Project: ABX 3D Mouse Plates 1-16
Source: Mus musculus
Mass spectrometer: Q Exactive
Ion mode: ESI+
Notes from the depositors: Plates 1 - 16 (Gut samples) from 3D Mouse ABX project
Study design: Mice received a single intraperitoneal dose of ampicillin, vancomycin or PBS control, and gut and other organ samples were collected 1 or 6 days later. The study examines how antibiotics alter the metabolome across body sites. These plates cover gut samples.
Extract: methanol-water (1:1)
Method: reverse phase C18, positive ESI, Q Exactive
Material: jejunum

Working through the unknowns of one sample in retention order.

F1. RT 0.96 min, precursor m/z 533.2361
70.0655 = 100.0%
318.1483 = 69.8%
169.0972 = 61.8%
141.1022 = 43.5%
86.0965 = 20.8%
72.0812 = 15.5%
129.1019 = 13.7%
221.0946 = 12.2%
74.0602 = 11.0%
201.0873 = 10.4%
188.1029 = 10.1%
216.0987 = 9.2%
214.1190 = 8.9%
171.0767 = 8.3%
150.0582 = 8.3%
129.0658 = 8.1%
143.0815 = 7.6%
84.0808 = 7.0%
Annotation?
C21H37N6O8S+; most likely C21H36N6O8S as [M+H]+. No structure assigned. (p = 0.76).
Ranked candidates for C21H36N6O8S [M+H]+: 11% CSCCC(NC(=O)C(C)NC(=O)C1CCCN1C(=O)C(NC(=O)C(N)CC(N)=O)C(C)O)C(=O)O (in silico); 89% other
Annotated peaks: m/z 70.0655 C4H8N+; m/z 72.0812 C4H10N+; m/z 74.0602 C3H8NO+; m/z 84.0808 C5H10N+; m/z 86.0965 C5H12N+; m/z 129.0658 C5H9N2O2+; m/z 141.1022 C7H13N2O+; m/z 143.0815 C6H11N2O2+; m/z 150.0582 C5H12NO2S+; m/z 169.0972 C8H13N2O2+; m/z 171.0767 C7H11N2O3+; m/z 188.1029 C7H14N3O3+; m/z 201.0873 C8H13N2O4+; m/z 214.1190 C9H16N3O3+; m/z 216.0987 C8H14N3O4+; m/z 318.1483 C13H24N3O4S+

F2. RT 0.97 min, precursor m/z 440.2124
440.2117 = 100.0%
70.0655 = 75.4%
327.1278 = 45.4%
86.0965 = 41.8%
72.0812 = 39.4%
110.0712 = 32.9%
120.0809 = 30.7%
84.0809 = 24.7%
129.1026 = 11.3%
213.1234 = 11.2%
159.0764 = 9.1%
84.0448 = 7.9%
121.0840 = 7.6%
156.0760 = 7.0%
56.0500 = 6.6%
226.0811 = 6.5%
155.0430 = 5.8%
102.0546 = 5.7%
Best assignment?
Best ion formula, uncertain: C19H30N5O7+. This ion alone may not settle the call. (p = 0.66).
Annotated peaks: m/z 56.0500 C3H6N+; m/z 70.0655 C4H8N+; m/z 72.0812 C4H10N+; m/z 84.0448 C4H6NO+; m/z 84.0809 C5H10N+; m/z 86.0965 C5H12N+; m/z 102.0546 C4H8NO2+; m/z 110.0712 C5H8N3+; m/z 120.0809 C8H10N+; m/z 156.0760 C6H10N3O2+; m/z 159.0764 C6H11N2O3+; m/z 213.1234 C10H17N2O3+; m/z 440.2117 C19H30N5O7+ precursor

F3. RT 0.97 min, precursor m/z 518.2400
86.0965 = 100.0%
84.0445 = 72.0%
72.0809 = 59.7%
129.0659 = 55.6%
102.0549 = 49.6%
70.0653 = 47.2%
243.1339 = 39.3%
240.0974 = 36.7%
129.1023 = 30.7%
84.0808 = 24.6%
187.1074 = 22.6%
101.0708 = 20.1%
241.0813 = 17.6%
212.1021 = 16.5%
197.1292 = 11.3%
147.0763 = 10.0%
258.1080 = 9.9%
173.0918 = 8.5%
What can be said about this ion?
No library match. No confident formula. Low-mass fragments fit 173.0918 C7H13N2O3+, 147.0763 C5H11N2O3+, 129.0659 C5H9N2O2+, 102.0549 C4H8NO2+, 101.0708 C4H9N2O+, 86.0965 C5H12N+, 84.0808 C5H10N+, 84.0445 C4H6NO+, 72.0809 C4H10N+, 70.0653 C4H8N+. Often a marker: 86.0965 (leucine or isoleucine immonium), 84.0808 (lysine or pipecolate immonium), 84.0445 (glutamate or glutamine fragment); isomers are possible.

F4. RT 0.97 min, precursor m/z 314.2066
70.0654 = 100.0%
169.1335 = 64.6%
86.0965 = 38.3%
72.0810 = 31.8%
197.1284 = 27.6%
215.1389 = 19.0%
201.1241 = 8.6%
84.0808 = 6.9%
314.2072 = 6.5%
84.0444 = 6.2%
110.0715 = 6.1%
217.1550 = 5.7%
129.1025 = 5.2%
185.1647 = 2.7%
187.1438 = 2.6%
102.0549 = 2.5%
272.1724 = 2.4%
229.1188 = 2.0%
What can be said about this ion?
[M+H]+ of C15H27N3O4; a weak lead is Pro-Val-Val, CC(C)C(NC(=O)C(NC(=O)C1CCCN1)C(C)C)C(=O)O or something close to it. (p = 0.62).
Ranked candidates for C15H27N3O4 [M+H]+: 62% Pro-Val-Val, CC(C)C(NC(=O)C(NC(=O)C1CCCN1)C(C)C)C(=O)O; 38% other
Annotated peaks: m/z 70.0654 C4H8N+; m/z 72.0810 C4H10N+; m/z 84.0444 C4H6NO+; m/z 84.0808 C5H10N+; m/z 86.0965 C5H12N+; m/z 110.0715 C5H8N3+; m/z 169.1335 C9H17N2O+ loss of C6H11NO3; m/z 197.1284 C10H17N2O2+ loss of C5H11NO2; m/z 201.1241 C9H17N2O3+ loss of C6H11NO; m/z 215.1389 C10H19N2O3+ loss of C5H9NO; m/z 217.1550 C10H21N2O3+ loss of C5H7NO; m/z 314.2072 C15H28N3O4+ precursor

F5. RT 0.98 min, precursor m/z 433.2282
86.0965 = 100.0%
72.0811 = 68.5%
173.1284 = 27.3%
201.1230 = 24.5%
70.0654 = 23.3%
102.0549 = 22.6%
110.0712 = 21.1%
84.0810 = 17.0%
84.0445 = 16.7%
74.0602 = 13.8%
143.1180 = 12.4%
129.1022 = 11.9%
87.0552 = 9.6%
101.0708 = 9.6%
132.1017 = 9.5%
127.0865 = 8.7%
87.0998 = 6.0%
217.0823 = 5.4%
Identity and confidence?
C18H33N4O8+; most likely C18H32N4O8 as [M+H]+. No structure assigned. (p = 0.87).
Annotated peaks: m/z 70.0654 C4H8N+; m/z 72.0811 C4H10N+; m/z 74.0602 C3H8NO+; m/z 84.0445 C4H6NO+; m/z 84.0810 C5H10N+; m/z 86.0965 C5H12N+; m/z 87.0552 C3H7N2O+; m/z 101.0708 C4H9N2O+; m/z 102.0549 C4H8NO2+; m/z 110.0712 C5H8N3+; m/z 127.0865 C6H11N2O+; m/z 132.1017 C6H14NO2+; m/z 143.1180 C7H15N2O+; m/z 173.1284 C8H17N2O2+; m/z 201.1230 C9H17N2O3+; m/z 217.0823 C8H13N2O5+

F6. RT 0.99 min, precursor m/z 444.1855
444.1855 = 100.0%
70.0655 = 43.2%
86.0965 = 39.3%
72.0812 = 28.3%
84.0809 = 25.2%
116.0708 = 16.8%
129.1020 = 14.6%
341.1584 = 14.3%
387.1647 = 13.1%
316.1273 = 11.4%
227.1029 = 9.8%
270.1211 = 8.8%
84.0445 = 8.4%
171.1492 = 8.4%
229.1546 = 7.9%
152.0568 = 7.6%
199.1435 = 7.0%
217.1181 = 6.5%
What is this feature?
C19H27N5NaO6+; most likely C19H27N5O6 as [M+Na]+. No structure assigned. (p = 0.89).
Annotated peaks: m/z 70.0655 C4H8N+; m/z 72.0812 C4H10N+; m/z 84.0445 C4H6NO+; m/z 84.0809 C5H10N+; m/z 86.0965 C5H12N+; m/z 116.0708 C5H10NO2+; m/z 152.0568 C5H6N5O+; m/z 171.1492 C9H19N2O+; m/z 199.1435 C10H19N2O2+; m/z 217.1181 C9H17N2O4+; m/z 227.1029 C10H15N2O4+; m/z 229.1546 C11H21N2O3+; m/z 270.1211 C13H17N3NaO2+ loss of C6H10N2O4; m/z 316.1273 C14H19N3NaO4+ loss of C5H8N2O2; m/z 341.1584 C16H22N4NaO3+ loss of C3H5NO3; m/z 387.1647 C17H24N4NaO5+ loss of C2H3NO; m/z 444.1855 C19H27N5NaO6+ precursor

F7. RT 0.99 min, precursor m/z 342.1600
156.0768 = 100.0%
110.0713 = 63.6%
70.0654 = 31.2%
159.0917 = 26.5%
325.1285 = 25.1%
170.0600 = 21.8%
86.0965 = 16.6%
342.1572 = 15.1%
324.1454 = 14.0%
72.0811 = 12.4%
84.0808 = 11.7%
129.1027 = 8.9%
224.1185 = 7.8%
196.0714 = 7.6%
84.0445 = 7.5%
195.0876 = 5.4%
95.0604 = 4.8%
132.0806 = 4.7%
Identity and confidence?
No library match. Formula candidates: C19H21FN3O2+ 0.09. Low-mass fragments fit 159.0917 C10H11N2+, 156.0768 C6H10N3O2+, 110.0713 C5H8N3+, 86.0965 C5H12N+, 84.0808 C5H10N+, 84.0445 C4H6NO+, 72.0811 C4H10N+, 70.0654 C4H8N+. Often a marker: 159.0917 (tryptophan immonium), 110.0713 (histidine immonium), 86.0965 (leucine or isoleucine immonium); isomers are possible.

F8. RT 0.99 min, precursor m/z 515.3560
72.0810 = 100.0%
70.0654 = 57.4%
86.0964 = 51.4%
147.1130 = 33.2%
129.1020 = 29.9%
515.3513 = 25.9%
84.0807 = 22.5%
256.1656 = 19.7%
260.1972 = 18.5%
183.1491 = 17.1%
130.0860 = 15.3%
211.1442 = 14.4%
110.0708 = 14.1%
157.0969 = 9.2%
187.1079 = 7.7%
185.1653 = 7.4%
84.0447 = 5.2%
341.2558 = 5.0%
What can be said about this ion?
C24H47N6O6+; most likely C24H46N6O6 as [M+H]+. No structure assigned. (p = 0.82).
Annotated peaks: m/z 70.0654 C4H8N+; m/z 72.0810 C4H10N+; m/z 84.0447 C4H6NO+; m/z 84.0807 C5H10N+; m/z 86.0964 C5H12N+; m/z 110.0708 C5H8N3+; m/z 130.0860 C6H12NO2+; m/z 147.1130 C6H15N2O2+; m/z 157.0969 C7H13N2O2+; m/z 183.1491 C10H19N2O+; m/z 185.1653 C10H21N2O+; m/z 187.1079 C8H15N2O3+; m/z 211.1442 C11H19N2O2+; m/z 256.1656 C12H22N3O3+; m/z 260.1972 C12H26N3O3+; m/z 515.3513 C24H47N6O6+ precursor

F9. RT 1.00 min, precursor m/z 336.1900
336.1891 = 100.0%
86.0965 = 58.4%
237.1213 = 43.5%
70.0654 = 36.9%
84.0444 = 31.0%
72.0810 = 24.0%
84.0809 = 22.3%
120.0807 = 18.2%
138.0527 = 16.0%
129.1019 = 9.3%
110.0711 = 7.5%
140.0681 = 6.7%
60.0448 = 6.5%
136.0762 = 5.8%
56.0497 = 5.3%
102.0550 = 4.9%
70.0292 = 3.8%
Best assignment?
[M+Na]+ of C15H27N3O4; a weak lead is Pro-Val-Val, CC(C)C(NC(=O)C(NC(=O)C1CCCN1)C(C)C)C(=O)O or something close to it. This ion alone may not settle the call. (p = 0.55).
Annotated peaks: m/z 56.0497 C3H6N+; m/z 60.0448 C2H6NO+; m/z 70.0292 C3H4NO+; m/z 70.0654 C4H8N+; m/z 72.0810 C4H10N+; m/z 84.0444 C4H6NO+; m/z 84.0809 C5H10N+; m/z 86.0965 C5H12N+; m/z 102.0550 C4H8NO2+; m/z 110.0711 C5H8N3+; m/z 120.0807 C8H10N+; m/z 136.0762 C8H10NO+; m/z 138.0527 C5H9NNaO2+ loss of C10H18N2O2; m/z 140.0681 C5H11NNaO2+ loss of C10H16N2O2; m/z 237.1213 C10H18N2NaO3+ loss of C5H9NO; m/z 336.1891 C15H27N3NaO4+ precursor

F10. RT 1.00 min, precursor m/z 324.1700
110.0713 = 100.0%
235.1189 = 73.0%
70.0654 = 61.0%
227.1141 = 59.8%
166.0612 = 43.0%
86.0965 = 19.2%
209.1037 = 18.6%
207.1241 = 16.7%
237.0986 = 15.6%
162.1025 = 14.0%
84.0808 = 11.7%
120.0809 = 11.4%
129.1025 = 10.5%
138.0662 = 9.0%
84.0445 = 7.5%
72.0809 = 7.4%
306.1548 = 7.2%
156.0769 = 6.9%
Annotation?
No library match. No confident formula. Low-mass fragments fit 162.1025 C9H12N3+, 156.0769 C6H10N3O2+, 138.0662 C6H8N3O+, 120.0809 C8H10N+, 110.0713 C5H8N3+, 86.0965 C5H12N+, 84.0808 C5H10N+, 84.0445 C4H6NO+, 72.0809 C4H10N+, 70.0654 C4H8N+. Often a marker: 110.0713 (histidine immonium), 86.0965 (leucine or isoleucine immonium), 70.0654 (proline immonium); isomers are possible.

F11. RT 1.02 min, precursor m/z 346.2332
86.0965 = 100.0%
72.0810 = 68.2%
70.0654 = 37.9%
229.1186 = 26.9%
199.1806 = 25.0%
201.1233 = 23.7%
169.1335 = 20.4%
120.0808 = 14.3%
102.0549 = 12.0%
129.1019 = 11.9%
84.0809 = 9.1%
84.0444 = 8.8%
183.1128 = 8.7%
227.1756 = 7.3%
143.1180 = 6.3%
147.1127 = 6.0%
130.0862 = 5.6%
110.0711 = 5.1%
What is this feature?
[M+H]+ of C16H31N3O5; a weak lead is Leu-Thr-Ile, CCC(C)C(NC(=O)C(NC(=O)C(N)CC(C)C)C(C)O)C(=O)O or something close to it. (p = 0.51).
Annotated peaks: m/z 70.0654 C4H8N+; m/z 72.0810 C4H10N+; m/z 84.0444 C4H6NO+; m/z 84.0809 C5H10N+; m/z 86.0965 C5H12N+; m/z 102.0549 C4H8NO2+; m/z 110.0711 C5H8N3+; m/z 120.0808 C8H10N+; m/z 130.0862 C6H12NO2+; m/z 143.1180 C7H15N2O+; m/z 147.1127 C6H15N2O2+ loss of C10H17NO3; m/z 169.1335 C9H17N2O+ loss of C7H15NO4; m/z 183.1128 C9H15N2O2+ loss of C7H17NO3; m/z 199.1806 C11H23N2O+ loss of C5H9NO4; m/z 201.1233 C9H17N2O3+ loss of C7H15NO2; m/z 227.1756 C12H23N2O2+ loss of C4H9NO3; m/z 229.1186 C10H17N2O4+ loss of C6H15NO

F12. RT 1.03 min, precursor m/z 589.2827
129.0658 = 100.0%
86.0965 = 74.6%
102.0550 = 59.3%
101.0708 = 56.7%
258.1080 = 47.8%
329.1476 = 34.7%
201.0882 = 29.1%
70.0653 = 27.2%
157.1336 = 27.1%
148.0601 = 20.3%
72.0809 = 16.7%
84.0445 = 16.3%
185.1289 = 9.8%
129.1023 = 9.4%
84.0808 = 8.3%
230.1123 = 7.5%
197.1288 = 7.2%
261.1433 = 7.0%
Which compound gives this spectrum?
C24H41N6O11+; most likely C24H40N6O11 as [M+H]+. No structure assigned. (p = 0.89).
Annotated peaks: m/z 70.0653 C4H8N+; m/z 72.0809 C4H10N+; m/z 84.0445 C4H6NO+; m/z 84.0808 C5H10N+; m/z 86.0965 C5H12N+; m/z 101.0708 C4H9N2O+; m/z 102.0550 C4H8NO2+; m/z 129.0658 C5H9N2O2+; m/z 148.0601 C5H10NO4+; m/z 157.1336 C8H17N2O+; m/z 185.1289 C9H17N2O2+; m/z 197.1288 C10H17N2O2+; m/z 201.0882 C9H9N6+; m/z 258.1080 C10H16N3O5+; m/z 329.1476 C15H23NO7+•

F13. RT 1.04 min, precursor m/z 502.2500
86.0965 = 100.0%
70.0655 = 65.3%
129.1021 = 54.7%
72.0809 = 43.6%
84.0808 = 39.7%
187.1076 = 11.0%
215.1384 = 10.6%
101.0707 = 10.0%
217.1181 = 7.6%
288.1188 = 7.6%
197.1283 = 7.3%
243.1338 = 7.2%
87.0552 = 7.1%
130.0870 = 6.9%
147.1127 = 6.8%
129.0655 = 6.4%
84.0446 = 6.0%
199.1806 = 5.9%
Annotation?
Best ion formula, uncertain: C24H33N6O6+. What was isolated is the M+1 isotope of that ion. (p = 0.54)

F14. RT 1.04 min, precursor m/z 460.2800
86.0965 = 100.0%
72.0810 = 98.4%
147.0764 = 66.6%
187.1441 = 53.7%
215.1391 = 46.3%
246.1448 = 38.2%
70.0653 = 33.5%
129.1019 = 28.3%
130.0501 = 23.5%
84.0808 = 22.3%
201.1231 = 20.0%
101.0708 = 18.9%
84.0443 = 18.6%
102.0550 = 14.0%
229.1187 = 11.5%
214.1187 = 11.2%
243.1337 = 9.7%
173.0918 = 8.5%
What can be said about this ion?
Best ion formula, uncertain: C21H44NNaO6P+. The call may need more than this one scan. (p = 0.55).
Annotated peaks: m/z 70.0653 C4H8N+; m/z 72.0810 C4H10N+; m/z 84.0443 C4H6NO+; m/z 84.0808 C5H10N+; m/z 86.0965 C5H12N+; m/z 102.0550 C4H8NO2+; m/z 130.0501 C5H8NO3+

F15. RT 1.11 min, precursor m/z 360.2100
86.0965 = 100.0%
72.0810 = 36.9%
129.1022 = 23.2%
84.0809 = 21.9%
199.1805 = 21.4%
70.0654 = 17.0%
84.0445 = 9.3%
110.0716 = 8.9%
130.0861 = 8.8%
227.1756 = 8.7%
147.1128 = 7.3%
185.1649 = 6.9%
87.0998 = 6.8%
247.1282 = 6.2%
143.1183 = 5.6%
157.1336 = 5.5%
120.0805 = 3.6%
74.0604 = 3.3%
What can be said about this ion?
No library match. Formula candidates: C20H30N3OS+ 0.21. Low-mass fragments fit 157.1336 C8H17N2O+, 147.1128 C6H15N2O2+, 143.1183 C7H15N2O+, 130.0861 C6H12NO2+, 110.0716 C5H8N3+, 86.0965 C5H12N+, 84.0809 C5H10N+, 84.0445 C4H6NO+, 72.0810 C4H10N+, 70.0654 C4H8N+. Often a marker: 86.0965 (leucine or isoleucine immonium), 84.0809 (lysine or pipecolate immonium), 70.0654 (proline immonium); isomers are possible.

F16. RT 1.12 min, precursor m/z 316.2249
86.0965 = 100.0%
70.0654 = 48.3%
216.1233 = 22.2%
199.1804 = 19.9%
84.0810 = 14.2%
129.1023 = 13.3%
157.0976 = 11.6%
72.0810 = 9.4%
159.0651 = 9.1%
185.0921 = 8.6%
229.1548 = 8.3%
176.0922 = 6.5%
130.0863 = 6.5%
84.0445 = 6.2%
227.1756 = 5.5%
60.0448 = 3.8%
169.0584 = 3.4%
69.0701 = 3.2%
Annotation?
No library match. No confident formula. Low-mass fragments fit 159.0651 C7H11O4+, 157.0976 C7H13N2O2+, 130.0863 C6H12NO2+, 86.0965 C5H12N+, 84.0810 C5H10N+, 84.0445 C4H6NO+, 72.0810 C4H10N+, 70.0654 C4H8N+. Often a marker: 86.0965 (leucine or isoleucine immonium), 70.0654 (proline immonium); isomers are possible.

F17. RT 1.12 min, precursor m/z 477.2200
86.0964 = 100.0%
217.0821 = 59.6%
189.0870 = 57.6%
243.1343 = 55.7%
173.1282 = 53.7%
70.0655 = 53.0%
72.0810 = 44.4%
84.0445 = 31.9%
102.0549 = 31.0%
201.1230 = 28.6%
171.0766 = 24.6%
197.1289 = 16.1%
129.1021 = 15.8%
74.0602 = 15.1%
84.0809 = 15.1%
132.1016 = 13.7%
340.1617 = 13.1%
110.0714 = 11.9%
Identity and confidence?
Best ion formula, uncertain: C23H30N6NaO4+. This ion alone may not settle the call. (p = 0.69).
Annotated peaks: m/z 70.0655 C4H8N+; m/z 72.0810 C4H10N+; m/z 74.0602 C3H8NO+; m/z 84.0445 C4H6NO+; m/z 84.0809 C5H10N+; m/z 86.0964 C5H12N+; m/z 102.0549 C4H8NO2+; m/z 110.0714 C5H8N3+; m/z 132.1016 C6H14NO2+; m/z 171.0766 C7H11N2O3+; m/z 173.1282 C8H17N2O2+; m/z 189.0870 C7H13N2O4+; m/z 197.1289 C10H17N2O2+; m/z 201.1230 C9H17N2O3+; m/z 217.0821 C9H12N3NaO2+•; m/z 243.1343 C11H19N2O4+; m/z 340.1617 C15H21N6NaO2+•

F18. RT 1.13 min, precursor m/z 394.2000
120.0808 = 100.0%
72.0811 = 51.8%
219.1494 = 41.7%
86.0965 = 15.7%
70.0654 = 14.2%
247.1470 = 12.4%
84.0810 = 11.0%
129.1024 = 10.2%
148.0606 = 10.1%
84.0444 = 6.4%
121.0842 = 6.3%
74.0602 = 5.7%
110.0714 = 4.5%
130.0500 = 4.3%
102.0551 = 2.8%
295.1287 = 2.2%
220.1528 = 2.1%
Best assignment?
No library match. Formula candidates: C16H32N3O6S+ 0.50. Low-mass fragments fit 148.0606 C5H10NO4+, 120.0808 C8H10N+, 86.0965 C5H12N+, 84.0810 C5H10N+, 84.0444 C4H6NO+, 74.0602 C3H8NO+, 72.0811 C4H10N+, 70.0654 C4H8N+. Often a marker: 120.0808 (phenylalanine immonium), 86.0965 (leucine or isoleucine immonium); isomers are possible.

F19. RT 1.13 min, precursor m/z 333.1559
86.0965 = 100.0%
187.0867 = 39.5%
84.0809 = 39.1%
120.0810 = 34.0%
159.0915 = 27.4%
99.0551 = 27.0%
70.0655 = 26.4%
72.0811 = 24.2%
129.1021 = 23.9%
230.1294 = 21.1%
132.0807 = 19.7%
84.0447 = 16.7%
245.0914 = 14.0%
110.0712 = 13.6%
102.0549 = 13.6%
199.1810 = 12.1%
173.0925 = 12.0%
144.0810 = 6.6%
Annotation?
Likely CC(N)C(=O)NC(Cc1c[nH]c2ccccc12)C(=O)NCC(=O)O or a close isomer (C16H20N4O4, [M+H]+). (p = 0.73).
Ranked candidates for C16H20N4O4 [M+H]+: 73% CC(N)C(=O)NC(Cc1c[nH]c2ccccc12)C(=O)NCC(=O)O; 27% other
Annotated peaks: m/z 70.0655 C4H8N+; m/z 72.0811 C4H10N+; m/z 84.0447 C4H6NO+; m/z 84.0809 C5H10N+; m/z 86.0965 C5H12N+; m/z 99.0551 C4H7N2O+; m/z 102.0549 C4H8NO2+; m/z 110.0712 C5H8N3+; m/z 120.0810 C8H10N+; m/z 132.0807 C9H10N+; m/z 144.0810 C10H10N+ loss of C6H11N3O4; m/z 159.0915 C10H11N2+ loss of C6H10N2O4; m/z 173.0925 C7H13N2O3+ loss of C9H8N2O; m/z 187.0867 C11H11N2O+ loss of C5H10N2O3; m/z 230.1294 C13H16N3O+ loss of C3H5NO3; m/z 245.0914 C13H13N2O3+ loss of C3H8N2O

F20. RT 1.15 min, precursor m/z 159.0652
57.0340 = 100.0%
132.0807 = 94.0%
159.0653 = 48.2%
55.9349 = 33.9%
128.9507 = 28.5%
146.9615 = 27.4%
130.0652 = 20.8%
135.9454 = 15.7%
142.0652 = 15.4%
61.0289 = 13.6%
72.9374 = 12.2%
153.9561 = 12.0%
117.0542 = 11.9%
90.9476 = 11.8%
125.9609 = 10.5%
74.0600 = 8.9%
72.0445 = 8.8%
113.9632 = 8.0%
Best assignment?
Best ion formula, uncertain: C7H11O4+. This scan alone may not settle the call.

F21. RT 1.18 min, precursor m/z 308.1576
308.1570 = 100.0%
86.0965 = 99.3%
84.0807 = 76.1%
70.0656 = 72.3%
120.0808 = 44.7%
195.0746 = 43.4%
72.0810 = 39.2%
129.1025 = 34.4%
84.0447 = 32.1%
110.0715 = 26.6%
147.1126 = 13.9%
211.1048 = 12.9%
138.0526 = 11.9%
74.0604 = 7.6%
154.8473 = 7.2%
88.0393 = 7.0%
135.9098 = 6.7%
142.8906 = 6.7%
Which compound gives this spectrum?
C13H23N3NaO4+; most likely C13H23N3O4 as [M+Na]+. No structure assigned. This scan alone may not settle the call. (p = 0.88).
Annotated peaks: m/z 70.0656 C4H8N+; m/z 72.0810 C4H10N+; m/z 74.0604 C3H8NO+; m/z 84.0447 C4H6NO+; m/z 84.0807 C5H10N+; m/z 86.0965 C5H12N+; m/z 88.0393 C3H6NO2+; m/z 110.0715 C5H8N3+ loss of C8H15NaO4; m/z 120.0808 C8H10N+ loss of C5H13N2NaO4; m/z 138.0526 C5H9NNaO2+ loss of C8H14N2O2; m/z 147.1126 C6H15N2O2+ loss of C7H8NNaO2; m/z 195.0746 C7H12N2NaO3+ loss of C6H11NO; m/z 211.1048 C8H16N2NaO3+ loss of C5H7NO; m/z 308.1570 C13H23N3NaO4+ precursor

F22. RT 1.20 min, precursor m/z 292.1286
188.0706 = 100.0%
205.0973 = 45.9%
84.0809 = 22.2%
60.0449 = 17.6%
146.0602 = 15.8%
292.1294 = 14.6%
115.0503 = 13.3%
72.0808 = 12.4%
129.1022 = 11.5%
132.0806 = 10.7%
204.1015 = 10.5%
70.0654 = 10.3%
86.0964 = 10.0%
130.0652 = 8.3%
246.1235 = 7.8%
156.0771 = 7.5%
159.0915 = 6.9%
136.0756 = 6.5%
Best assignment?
Likely NC(CO)C(=O)NC(Cc1c[nH]c2ccccc12)C(=O)O or a close isomer (C14H17N3O4, [M+H]+). (p = 0.73).
Ranked candidates for C14H17N3O4 [M+H]+: 73% NC(CO)C(=O)NC(Cc1c[nH]c2ccccc12)C(=O)O; 27% other
Annotated peaks: m/z 60.0449 C2H6NO+; m/z 70.0654 C4H8N+; m/z 72.0808 C4H10N+; m/z 84.0809 C5H10N+; m/z 86.0964 C5H12N+; m/z 115.0503 C4H7N2O2+ loss of C10H11NO2; m/z 130.0652 C9H8N+ loss of C5H10N2O4; m/z 132.0806 C9H10N+ loss of C5H8N2O4; m/z 136.0756 C8H10NO+ loss of C6H8N2O3; m/z 146.0602 C9H8NO+ loss of C5H10N2O3; m/z 156.0771 C6H10N3O2+ loss of C8H8O2; m/z 159.0915 C10H11N2+ loss of C4H7NO4; m/z 188.0706 C11H10NO2+ loss of C3H8N2O2; m/z 204.1015 C12H14NO2+ loss of C2H4N2O2; m/z 205.0973 C11H13N2O2+ loss of C3H5NO2; m/z 246.1235 C13H16N3O2+ loss of CH2O2; m/z 292.1294 C14H18N3O4+ precursor

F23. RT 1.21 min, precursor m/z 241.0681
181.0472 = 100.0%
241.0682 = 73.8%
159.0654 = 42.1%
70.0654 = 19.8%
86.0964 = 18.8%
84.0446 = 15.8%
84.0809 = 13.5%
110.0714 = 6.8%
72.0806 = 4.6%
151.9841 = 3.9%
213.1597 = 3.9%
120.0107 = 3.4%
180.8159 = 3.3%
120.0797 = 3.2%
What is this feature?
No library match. No confident formula. Mass differences fit C2H4O2 to 181.0472. Low-mass fragments fit 159.0654 C7H11O4+, 110.0714 C5H8N3+, 84.0446 C4H6NO+, 70.0654 C4H8N+. Often a marker: 84.0446 (glutamate or glutamine fragment), 70.0654 (proline immonium); isomers are possible.

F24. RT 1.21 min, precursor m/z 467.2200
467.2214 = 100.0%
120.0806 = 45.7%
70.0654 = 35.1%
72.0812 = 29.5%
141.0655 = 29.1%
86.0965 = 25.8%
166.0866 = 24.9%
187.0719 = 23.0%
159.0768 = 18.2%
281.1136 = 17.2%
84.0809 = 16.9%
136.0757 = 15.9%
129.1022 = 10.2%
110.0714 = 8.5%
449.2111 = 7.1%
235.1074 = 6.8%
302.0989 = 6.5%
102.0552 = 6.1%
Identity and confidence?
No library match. Formula candidates: C23H35N2O6S+ 0.42. Mass differences fit H2O to 449.2111. Low-mass fragments fit 166.0866 C9H12NO2+, 159.0768 C6H11N2O3+, 141.0655 C6H9N2O2+, 136.0757 C8H10NO+, 120.0806 C8H10N+, 110.0714 C5H8N3+, 102.0552 C4H8NO2+, 86.0965 C5H12N+, 84.0809 C5H10N+, 72.0812 C4H10N+, 70.0654 C4H8N+. Often a marker: 136.0757 (tyrosine immonium), 120.0806 (phenylalanine immonium), 110.0714 (histidine immonium); isomers are possible.

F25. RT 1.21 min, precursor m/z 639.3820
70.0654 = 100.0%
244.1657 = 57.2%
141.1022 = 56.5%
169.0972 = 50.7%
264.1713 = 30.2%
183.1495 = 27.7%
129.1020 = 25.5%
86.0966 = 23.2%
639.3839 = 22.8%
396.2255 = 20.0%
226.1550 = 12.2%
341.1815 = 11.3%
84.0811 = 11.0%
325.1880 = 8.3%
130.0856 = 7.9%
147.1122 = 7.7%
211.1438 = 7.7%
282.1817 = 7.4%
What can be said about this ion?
[M+H]+ of C29H50N8O8; a weak lead is CC(C)CC(NC(=O)C1CCCN1C(=O)C(C)N)C(=O)NC(CC(N)=O)C(=O)N1CCCC1C(=O)NC(CCCCN)C(=O)O or something close to it. (p = 0.52).
Ranked candidates for C29H50N8O8 [M+H]+: 28% CC(C)CC(NC(=O)C1CCCN1C(=O)C(C)N)C(=O)NC(CC(N)=O)C(=O)N1CCCC1C(=O)NC(CCCCN)C(=O)O; 72% other
Annotated peaks: m/z 70.0654 C4H8N+; m/z 84.0811 C5H10N+; m/z 86.0966 C5H12N+; m/z 130.0856 C6H12NO2+; m/z 141.1022 C7H13N2O+; m/z 147.1122 C6H15N2O2+; m/z 169.0972 C8H13N2O2+; m/z 183.1495 C10H19N2O+; m/z 211.1438 C11H19N2O2+; m/z 226.1550 C11H20N3O2+; m/z 244.1657 C11H22N3O3+; m/z 264.1713 C14H22N3O2+; m/z 282.1817 C14H24N3O3+; m/z 341.1815 C15H25N4O5+; m/z 639.3839 C29H51N8O8+ precursor
